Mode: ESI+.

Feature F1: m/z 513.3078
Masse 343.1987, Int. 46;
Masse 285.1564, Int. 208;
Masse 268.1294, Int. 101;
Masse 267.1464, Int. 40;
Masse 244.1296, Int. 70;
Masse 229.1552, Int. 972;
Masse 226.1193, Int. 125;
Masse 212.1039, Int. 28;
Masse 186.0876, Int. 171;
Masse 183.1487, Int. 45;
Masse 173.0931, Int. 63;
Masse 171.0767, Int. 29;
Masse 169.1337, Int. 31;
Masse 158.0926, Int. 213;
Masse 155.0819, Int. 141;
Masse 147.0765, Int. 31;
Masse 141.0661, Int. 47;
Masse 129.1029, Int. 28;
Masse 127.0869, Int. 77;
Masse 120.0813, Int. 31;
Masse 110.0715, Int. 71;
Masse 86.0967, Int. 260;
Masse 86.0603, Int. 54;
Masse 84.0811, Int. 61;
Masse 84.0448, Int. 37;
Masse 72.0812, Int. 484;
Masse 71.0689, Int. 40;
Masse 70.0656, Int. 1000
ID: Tentative formulas, best first: C28H41N4O5+ (score 0.13, explains 97%). Small ions: 158.0926 C6H12N3O2+, 155.0819 C7H11N2O2+, 127.0869 C6H11N2O+, 110.0715 C5H8N3+, 86.0967 C5H12N+, 86.0603 C4H8NO+, 84.0811 C5H10N+, 72.0812 C4H10N+, 70.0656 C4H8N+. Possible markers: 86.0967 (leucine or isoleucine immonium), 70.0656 (proline immonium). RT = 3.8 min

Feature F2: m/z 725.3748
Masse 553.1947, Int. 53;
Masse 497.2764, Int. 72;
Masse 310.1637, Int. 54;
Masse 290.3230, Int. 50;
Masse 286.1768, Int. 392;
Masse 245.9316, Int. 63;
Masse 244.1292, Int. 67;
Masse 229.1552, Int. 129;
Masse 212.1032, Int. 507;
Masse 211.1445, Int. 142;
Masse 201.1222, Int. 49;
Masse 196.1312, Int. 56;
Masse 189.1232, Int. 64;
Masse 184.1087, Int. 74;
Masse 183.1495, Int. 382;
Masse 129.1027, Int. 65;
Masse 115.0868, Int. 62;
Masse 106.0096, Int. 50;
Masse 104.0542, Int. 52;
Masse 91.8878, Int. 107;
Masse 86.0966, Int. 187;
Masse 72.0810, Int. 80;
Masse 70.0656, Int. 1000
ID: Small ions: 129.1027 C6H13N2O+, 115.0868 C5H11N2O+, 86.0966 C5H12N+, 72.0810 C4H10N+, 70.0656 C4H8N+. Possible markers: 86.0966 (leucine or isoleucine immonium), 70.0656 (proline immonium). RT = 4.8 min

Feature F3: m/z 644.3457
Masse 564.8010, Int. 26;
Masse 343.1985, Int. 85 <C15H27N4O5+>;
Masse 325.1878, Int. 64 <C15H25N4O4+>;
Masse 320.1614, Int. 90;
Masse 302.1516, Int. 29;
Masse 297.1914, Int. 110 <C13H29O7+>;
Masse 271.9361, Int. 31;
Masse 262.2641, Int. 26;
Masse 246.1445, Int. 26;
Masse 226.1194, Int. 272 <C10H16N3O3+>;
Masse 217.1343, Int. 28;
Masse 211.1443, Int. 109 <C11H19N2O2+>;
Masse 183.1495, Int. 300 <C10H19N2O+>;
Masse 169.0979, Int. 136 <C8H13N2O2+>;
Masse 155.0818, Int. 177 <C7H11N2O2+>;
Masse 141.1028, Int. 81 <C7H13N2O+>;
Masse 136.0757, Int. 31;
Masse 129.1025, Int. 55 <C6H13N2O+>;
Masse 127.0868, Int. 156 <C6H11N2O+>;
Masse 120.0810, Int. 72 <C8H10N+>;
Masse 116.0706, Int. 33;
Masse 91.8909, Int. 23;
Masse 86.0967, Int. 157 <C5H12N+>;
Masse 84.0812, Int. 31;
Masse 84.0448, Int. 24;
Masse 72.0812, Int. 82 <C4H10N+>;
Masse 71.0687, Int. 23;
Masse 70.0656, Int. 1000 <C4H8N+>
ID: Best ion formula, uncertain: C31H46N7O8+. (p = 0.86). RT = 4.8 min

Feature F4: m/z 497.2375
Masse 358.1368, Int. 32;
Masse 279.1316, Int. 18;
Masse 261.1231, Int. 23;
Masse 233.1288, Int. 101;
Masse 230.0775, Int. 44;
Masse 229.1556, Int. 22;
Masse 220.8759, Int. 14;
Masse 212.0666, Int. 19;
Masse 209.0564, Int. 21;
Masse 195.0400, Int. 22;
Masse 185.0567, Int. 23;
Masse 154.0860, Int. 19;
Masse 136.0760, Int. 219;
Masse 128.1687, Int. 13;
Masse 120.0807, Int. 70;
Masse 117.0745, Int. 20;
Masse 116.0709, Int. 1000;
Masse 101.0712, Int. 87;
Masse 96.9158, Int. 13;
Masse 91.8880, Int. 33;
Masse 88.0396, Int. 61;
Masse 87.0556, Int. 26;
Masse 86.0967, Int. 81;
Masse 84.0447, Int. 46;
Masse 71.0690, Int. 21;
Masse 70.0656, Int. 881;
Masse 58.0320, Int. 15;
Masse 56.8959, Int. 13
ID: Small ions: 136.0760 C8H10NO+, 120.0807 C8H10N+, 116.0709 C5H10NO2+, 101.0712 C4H9N2O+, 88.0396 C3H6NO2+, 86.0967 C5H12N+, 70.0656 C4H8N+. Possible markers: 136.0760 (tyrosine immonium), 70.0656 (proline immonium). RT = 5.8 min

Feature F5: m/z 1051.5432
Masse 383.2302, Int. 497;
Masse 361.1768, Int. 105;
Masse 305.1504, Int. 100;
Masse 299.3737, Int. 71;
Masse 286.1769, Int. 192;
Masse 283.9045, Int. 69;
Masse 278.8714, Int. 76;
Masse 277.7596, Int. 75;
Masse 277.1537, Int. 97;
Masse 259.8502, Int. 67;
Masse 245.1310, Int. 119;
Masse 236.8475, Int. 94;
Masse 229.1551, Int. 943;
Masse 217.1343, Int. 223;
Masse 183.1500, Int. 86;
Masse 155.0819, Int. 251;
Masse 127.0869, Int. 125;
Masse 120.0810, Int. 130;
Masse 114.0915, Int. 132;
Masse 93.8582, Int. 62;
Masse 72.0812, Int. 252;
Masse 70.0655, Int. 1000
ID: Small ions: 155.0819 C7H11N2O2+, 127.0869 C6H11N2O+, 120.0810 C8H10N+, 114.0915 C6H12NO+, 72.0812 C4H10N+, 70.0655 C4H8N+. Possible markers: 70.0655 (proline immonium). RT = 7.0 min

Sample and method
MS platform: Q Exactive
Preparation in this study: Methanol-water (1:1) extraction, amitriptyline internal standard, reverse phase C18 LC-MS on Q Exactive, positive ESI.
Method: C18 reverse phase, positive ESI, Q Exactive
Setting: anaerobic
Treatment: IQ
Time: 24 h
Run type: medium control
Medium: diluted BHI
Extract: methanol-water (1:1)
Project: Bacteroides thetaiotaomicron
